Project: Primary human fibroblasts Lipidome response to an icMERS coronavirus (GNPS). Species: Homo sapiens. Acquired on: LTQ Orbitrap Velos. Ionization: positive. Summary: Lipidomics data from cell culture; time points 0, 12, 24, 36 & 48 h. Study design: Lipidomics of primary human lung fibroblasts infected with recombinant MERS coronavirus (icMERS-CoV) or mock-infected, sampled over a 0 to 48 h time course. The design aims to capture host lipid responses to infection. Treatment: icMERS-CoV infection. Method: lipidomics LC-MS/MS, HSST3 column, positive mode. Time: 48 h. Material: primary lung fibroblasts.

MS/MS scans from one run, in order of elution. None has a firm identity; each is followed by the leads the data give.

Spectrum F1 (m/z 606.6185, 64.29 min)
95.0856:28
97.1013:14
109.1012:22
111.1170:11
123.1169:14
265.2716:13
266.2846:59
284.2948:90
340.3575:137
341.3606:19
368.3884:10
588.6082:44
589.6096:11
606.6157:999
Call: Tentatively the lipid Cer 40:0;O2 (C40H81NO3, [M+H-H2O]+). Confidence 0.61.
Assigned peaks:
- 606.6157 precursor
- 588.6082 C40H78NO+ (H2O lost)
- 368.3884 C24H50NO+
- 340.3575 C22H46NO+
- 284.2948 C18H38NO+
- 266.2846 C18H36N+
- 123.1169 C9H15+
- 111.1170 C8H15+
- 109.1012 C8H13+
- 97.1013 C7H13+
- 95.0856 C7H11+

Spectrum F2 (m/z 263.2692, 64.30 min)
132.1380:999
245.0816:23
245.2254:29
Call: Ion formula probably C14H35N2O2+. A better scan would help confirm this. Confidence 0.73.
Assigned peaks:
- 132.1380 C7H18NO+

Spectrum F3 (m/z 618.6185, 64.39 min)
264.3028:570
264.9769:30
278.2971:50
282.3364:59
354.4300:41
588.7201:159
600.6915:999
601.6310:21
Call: Composition C41H80NO2+; not identified further. A better scan would help confirm this. Some main peaks are unassigned, so the spectrum may be mixed.

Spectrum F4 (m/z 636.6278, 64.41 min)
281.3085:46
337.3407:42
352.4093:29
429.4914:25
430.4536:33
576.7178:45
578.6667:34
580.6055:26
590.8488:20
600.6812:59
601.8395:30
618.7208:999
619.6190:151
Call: Composition C41H82NO3+; not identified further. A better scan would help confirm this.

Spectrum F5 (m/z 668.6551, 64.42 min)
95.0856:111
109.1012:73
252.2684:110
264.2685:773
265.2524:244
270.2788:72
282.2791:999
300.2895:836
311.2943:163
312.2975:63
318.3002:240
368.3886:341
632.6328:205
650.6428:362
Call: Tentatively the lipid Cer 42:0;O3 (C42H85NO4, [M+H]+). Confidence 0.70.
Assigned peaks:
- 650.6428 C42H84NO3+ (H2O lost)
- 632.6328 C42H82NO2+ (2 H2O lost)
- 368.3886 C24H50NO+
- 318.3002 C18H40NO3+
- 311.2943 C20H39O2+
- 300.2895 C18H38NO2+
- 282.2791 C18H36NO+
- 270.2788 C17H36NO+
- 265.2524 C18H33O+
- 264.2685 C18H34N+
- 252.2684 C17H34N+
- 109.1012 C8H13+
- 95.0856 C7H11+

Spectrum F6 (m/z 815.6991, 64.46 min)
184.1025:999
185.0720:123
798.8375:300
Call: Ion formula probably C47H96N2O6P+. A better scan would help confirm this.

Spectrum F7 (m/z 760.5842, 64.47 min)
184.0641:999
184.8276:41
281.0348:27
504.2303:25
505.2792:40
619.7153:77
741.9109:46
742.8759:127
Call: Composition C42H83NO8P+; not identified further. A better scan would help confirm this. Confidence 0.95.

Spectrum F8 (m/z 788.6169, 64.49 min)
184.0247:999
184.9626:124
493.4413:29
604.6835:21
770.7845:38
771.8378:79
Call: Probably PC 36:1, C44H86NO8P, as [M+H]+. Confidence 0.74.
Assigned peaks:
- 184.0247 C7H6NO5+

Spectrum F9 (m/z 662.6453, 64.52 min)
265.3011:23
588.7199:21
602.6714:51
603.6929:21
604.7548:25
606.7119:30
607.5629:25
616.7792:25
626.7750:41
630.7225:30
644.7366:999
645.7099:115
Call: Composition C43H84NO3+; not identified further. A better scan would help confirm this.

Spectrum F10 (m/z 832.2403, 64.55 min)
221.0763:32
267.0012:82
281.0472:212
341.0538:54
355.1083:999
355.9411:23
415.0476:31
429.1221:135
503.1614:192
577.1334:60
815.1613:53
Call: Reads as siloxane background ion. A better scan would help confirm this. Confidence 0.93.

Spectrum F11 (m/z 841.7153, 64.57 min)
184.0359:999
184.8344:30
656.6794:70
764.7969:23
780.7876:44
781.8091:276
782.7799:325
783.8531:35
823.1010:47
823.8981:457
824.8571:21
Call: Tentatively the lipid SM 44:1;O3 (C49H99N2O7P, [M+H-H2O]+).

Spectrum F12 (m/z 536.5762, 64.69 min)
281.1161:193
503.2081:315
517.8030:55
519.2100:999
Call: Ion formula probably C36H74NO+. A better scan would help confirm this.

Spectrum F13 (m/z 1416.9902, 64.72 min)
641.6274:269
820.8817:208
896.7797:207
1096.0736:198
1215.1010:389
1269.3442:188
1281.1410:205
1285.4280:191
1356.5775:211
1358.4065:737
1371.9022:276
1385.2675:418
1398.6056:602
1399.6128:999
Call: Ion formula probably C77H144NO17P2+. Some main peaks are unassigned, so the spectrum may be mixed.

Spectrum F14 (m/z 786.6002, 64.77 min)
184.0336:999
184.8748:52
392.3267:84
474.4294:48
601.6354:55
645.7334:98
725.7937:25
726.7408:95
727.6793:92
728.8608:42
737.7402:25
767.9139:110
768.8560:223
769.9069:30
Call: Ion formula probably C44H85NO8P+.

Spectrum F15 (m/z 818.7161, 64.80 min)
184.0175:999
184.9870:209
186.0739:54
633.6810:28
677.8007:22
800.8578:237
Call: Ion formula probably C47H98N2O6P+. The selected precursor is its M+1 isotope peak.

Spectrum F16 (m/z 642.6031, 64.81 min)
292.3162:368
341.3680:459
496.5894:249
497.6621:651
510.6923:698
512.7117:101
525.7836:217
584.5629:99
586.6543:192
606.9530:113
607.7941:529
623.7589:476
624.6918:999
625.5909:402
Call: Ion formula probably C39H80NO5+.

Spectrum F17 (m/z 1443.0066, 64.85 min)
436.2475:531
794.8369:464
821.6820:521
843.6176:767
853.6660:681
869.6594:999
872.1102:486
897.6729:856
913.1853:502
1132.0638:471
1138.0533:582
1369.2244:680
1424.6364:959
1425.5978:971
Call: Ion formula probably C79H146NO17P2+. Some main peaks are unassigned, so the spectrum may be mixed.

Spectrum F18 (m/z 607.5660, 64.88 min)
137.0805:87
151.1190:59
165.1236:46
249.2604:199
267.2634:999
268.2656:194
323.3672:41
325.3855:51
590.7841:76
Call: Composition C39H75O4+; not identified further. A better scan would help confirm this.

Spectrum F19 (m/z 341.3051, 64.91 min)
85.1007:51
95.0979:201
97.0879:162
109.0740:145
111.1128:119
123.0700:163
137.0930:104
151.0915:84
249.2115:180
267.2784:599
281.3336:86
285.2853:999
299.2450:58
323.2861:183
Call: Composition C21H41O3+; not identified further. A better scan would help confirm this.

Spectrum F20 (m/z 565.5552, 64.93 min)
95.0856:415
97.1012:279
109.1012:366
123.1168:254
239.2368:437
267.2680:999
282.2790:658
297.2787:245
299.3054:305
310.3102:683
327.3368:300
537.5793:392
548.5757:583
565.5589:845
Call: Fragments with one fitting formula: 123.1168 C9H15+, 109.1012 C8H13+, 97.1012 C7H13+, 95.0856 C7H11+. No formula scored well. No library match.

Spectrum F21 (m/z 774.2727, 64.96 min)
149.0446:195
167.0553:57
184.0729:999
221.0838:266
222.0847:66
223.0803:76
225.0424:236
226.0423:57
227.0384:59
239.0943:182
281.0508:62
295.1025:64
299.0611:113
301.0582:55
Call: Reads as siloxane background ion. Confidence 0.95.

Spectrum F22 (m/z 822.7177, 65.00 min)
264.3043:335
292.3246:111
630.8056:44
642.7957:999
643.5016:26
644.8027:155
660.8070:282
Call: Composition C50H96NO7+; not identified further. A better scan would help confirm this. Some main peaks are unassigned, so the spectrum may be mixed.

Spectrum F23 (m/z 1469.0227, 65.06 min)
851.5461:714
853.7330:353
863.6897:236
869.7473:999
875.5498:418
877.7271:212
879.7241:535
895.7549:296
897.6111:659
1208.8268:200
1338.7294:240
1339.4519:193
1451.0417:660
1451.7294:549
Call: Ion formula probably C81H148NO17P2+. Some main peaks are unassigned, so the spectrum may be mixed.

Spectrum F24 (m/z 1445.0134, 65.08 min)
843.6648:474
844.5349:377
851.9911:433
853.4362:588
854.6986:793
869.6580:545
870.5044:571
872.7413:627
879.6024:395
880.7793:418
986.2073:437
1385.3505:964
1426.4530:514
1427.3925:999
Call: Ion formula probably C79H146NO17P2+. The selected precursor is its M+2 isotope peak.

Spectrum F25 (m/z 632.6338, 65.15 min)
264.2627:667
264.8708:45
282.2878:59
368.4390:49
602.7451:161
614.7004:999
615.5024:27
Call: Composition C42H82NO2+; not identified further. A better scan would help confirm this. Some main peaks are unassigned, so the spectrum may be mixed.

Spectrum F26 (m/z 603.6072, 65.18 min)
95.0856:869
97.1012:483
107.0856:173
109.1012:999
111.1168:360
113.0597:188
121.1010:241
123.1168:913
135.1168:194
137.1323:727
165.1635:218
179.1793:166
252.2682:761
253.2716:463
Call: Fragments with one fitting formula: 165.1635 C12H21+, 137.1323 C10H17+, 135.1168 C10H15+, 123.1168 C9H15+, 121.1010 C9H13+, 111.1168 C8H15+, 109.1012 C8H13+, 107.0856 C8H11+, 97.1012 C7H13+, 95.0856 C7H11+. Formula candidates: C41H79O2+, score 0.50. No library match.

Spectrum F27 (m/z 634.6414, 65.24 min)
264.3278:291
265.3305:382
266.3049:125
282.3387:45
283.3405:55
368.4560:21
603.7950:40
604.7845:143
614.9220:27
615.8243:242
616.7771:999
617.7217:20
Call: Reads as inorganic or metal-containing ion. Confidence 0.80.

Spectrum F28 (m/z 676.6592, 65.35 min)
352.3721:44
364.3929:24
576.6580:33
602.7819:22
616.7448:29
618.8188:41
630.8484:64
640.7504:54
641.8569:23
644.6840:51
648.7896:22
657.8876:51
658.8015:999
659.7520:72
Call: Composition C44H86NO3+; not identified further. A better scan would help confirm this.

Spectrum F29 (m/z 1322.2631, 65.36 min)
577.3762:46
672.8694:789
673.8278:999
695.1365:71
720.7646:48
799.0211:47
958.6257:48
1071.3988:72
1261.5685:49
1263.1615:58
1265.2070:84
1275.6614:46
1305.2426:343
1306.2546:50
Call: Ion formula probably C84H166N2NaO6+. This ion alone may not settle the call. Some main peaks are unassigned, so the spectrum may be mixed.
